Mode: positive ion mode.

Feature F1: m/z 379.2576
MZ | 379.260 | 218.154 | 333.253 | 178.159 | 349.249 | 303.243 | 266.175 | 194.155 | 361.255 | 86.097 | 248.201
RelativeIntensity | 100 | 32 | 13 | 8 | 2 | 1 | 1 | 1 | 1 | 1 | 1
ion | C21H35N2O4+ precursor | C14H20NO+ | C20H33N2O2+ (CH2O2 lost) | C12H20N+ | C20H33N2O3+ (CH2O lost) | - | - | - | - | - | -
ID: Likely formula C21H34N2O4 ([M+H]+, ion C21H35N2O4+). Estimated probability 0.73. RT = 3.6 min

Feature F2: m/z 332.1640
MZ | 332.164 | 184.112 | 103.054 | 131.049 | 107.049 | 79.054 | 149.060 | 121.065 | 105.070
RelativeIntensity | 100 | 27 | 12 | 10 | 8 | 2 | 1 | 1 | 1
ion | C22H22NO2+ precursor | C13H14N+ | C8H7+ | C9H7O+ | C7H7O+ | C6H7+ | C9H9O2+ | - | -
ID: Likely formula C22H22NO2 ([M]+, ion C22H22NO2+). Likely class: Phenylpropanoic acids. Estimated probability 0.75. RT = 3.6 min

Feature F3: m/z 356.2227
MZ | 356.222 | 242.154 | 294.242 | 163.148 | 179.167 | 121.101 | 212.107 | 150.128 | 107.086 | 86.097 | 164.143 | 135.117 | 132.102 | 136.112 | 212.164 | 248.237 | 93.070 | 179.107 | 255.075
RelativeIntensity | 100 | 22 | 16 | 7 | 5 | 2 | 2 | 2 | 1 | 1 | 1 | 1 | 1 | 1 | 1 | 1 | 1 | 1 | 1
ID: Small ions: 163.148 C12H19+, 150.128 C10H16N+, 121.101 C9H13+, 107.086 C8H11+, 86.097 C5H12N+. RT = 3.6 min

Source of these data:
Organism or sample type: Amycolatopsis
Mass spectrometer: Q-Exactive
Study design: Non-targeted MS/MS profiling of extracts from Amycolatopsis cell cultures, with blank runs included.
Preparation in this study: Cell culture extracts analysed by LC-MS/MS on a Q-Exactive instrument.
Method: Q-Exactive LC-MS/MS
Material: cell culture extract
Dataset: Amycolatopsis Extracts
Keywords: Amycolatopsis, LC-MS/MS, extracts
MassIVE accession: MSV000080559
